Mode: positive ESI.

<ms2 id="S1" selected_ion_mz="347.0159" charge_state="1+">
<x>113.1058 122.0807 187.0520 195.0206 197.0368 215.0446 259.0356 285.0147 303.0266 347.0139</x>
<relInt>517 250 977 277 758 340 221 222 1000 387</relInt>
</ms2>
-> Mass differences fit CO2 to 303.0266. Fragments with one fitting formula: 122.0807 C4H12NO3+. Formula: undetermined. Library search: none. It comes off at 3837 s.

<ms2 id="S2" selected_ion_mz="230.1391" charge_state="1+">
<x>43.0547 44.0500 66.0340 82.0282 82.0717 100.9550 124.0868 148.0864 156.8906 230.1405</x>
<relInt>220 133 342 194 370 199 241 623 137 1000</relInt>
<ion>"C3H7+ (loss of C9H9N5)" "C2H6N+ (loss of C10H10N4)" "C4H4N+ (loss of C8H12N4)" "" "" "" "C6H10N3+ (loss of C6H6N2)" "C8H10N3+ (loss of C4H6N2)" "" "C12H16N5+ (precursor)"</ion>
</ms2>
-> Likely formula C12H15N5 ([M+H]+, ion C12H16N5+). A better scan would help confirm this. Confidence 0.86. It comes off at 3844 s.
Structure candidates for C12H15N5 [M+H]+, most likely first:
  Cc1cc(Nc2cc(C)nc(C)n2)nc(C)n1: 0.17
  Cc1cc(C)nc(Nc2nc(C)cc(C)n2)n1: 0.15
  none of these: 0.68

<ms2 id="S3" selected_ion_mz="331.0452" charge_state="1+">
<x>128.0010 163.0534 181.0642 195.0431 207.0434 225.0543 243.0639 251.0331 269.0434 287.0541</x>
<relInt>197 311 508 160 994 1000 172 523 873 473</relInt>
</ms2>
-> Reads as calcium adduct ion (CaC10H15N2O8+). Confidence 0.79. It comes off at 3825 s.

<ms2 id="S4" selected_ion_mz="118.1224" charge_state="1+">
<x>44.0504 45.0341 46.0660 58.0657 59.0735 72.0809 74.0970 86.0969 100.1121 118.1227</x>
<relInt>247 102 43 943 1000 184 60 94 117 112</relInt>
<ion>"C2H6N+ (loss of C4H10O)" "C2H5O+ (loss of C4H11N)" "C2H8N+ (loss of C4H8O)" "C3H8N+ (loss of C3H8O)" "" "C4H10N+ (loss of C2H6O)" "C4H12N+ (loss of C2H4O)" "C5H12N+ (loss of CH4O)" "C6H14N+ (loss of H2O)" "C6H16NO+ (precursor)"</ion>
</ms2>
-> [M+H]+ of C6H15NO, probably N,N-Diethylethanolamine, CCN(CC)CCO. Confidence 0.80. It comes off at 3835 s.
Structure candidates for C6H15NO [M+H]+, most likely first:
  N,N-Diethylethanolamine, CCN(CC)CCO: 0.80
  none of these: 0.20

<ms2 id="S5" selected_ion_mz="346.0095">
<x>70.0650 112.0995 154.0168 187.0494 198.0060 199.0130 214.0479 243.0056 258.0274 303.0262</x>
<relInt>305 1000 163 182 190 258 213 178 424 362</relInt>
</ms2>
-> Fragments with one fitting formula: 70.0650 C4H8N+. Possible markers: 70.0650 (proline immonium). Formula: undetermined. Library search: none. It comes off at 3842 s.

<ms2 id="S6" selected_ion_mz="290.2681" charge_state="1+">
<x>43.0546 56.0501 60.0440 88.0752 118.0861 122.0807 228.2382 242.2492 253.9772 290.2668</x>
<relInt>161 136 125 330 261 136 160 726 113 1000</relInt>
<ion>"C3H7+" "C3H6N+" "C2H6NO+" "C4H10NO+" "C5H12NO2+ (loss of C11H24O)" "C4H12NO3+ (loss of C12H24)" "" "C15H32NO+ (loss of CH4O2)" "" "C16H36NO3+ (precursor)"</ion>
</ms2>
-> Likely formula C16H35NO3 ([M+H]+, ion C16H36NO3+). Confidence 0.86. It comes off at 3843 s.
Structure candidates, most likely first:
  16-hydroxypalmitic acid, O=C(O)CCCCCCCCCCCCCCCO as [M+NH4]+: 0.10
  N,N-bis(2-hydroxyethyl)dodecan-1-amine oxide, CCCCCCCCCCCC[N+]([O-])(CCO)CCO as [M+H]+: 0.07
  CCCCCCOCC(O)CNCC(CC)(CC)CO as [M+H]+: 0.05
  none of these: 0.78

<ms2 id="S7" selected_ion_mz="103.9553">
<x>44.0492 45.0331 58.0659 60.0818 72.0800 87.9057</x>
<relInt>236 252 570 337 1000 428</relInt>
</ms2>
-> Formula: undetermined. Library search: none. It comes off at 3846 s.

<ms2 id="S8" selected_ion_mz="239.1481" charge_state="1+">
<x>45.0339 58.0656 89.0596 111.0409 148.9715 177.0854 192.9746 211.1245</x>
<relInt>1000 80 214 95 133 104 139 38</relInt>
<ion>"C2H5O+ (loss of C8H18O5)" "" "C4H9O2+ (loss of C6H14O4)" "" "" "" "" ""</ion>
</ms2>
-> Tentatively pentaethylene glycol, OCCOCCOCCOCCOCCO (C10H22O6, [M+H]+). Class: Organooxygen compounds. A better scan would help confirm this. Confidence 0.61. It comes off at 3840 s.
Structure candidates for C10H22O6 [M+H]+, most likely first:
  pentaethylene glycol, OCCOCCOCCOCCOCCO: 0.61
  none of these: 0.39

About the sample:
Sample origin: Homo sapiens
Acquired on: 6545 Q-TOF LC/MS
Sample metadata: dose: 10 uL injection
Project: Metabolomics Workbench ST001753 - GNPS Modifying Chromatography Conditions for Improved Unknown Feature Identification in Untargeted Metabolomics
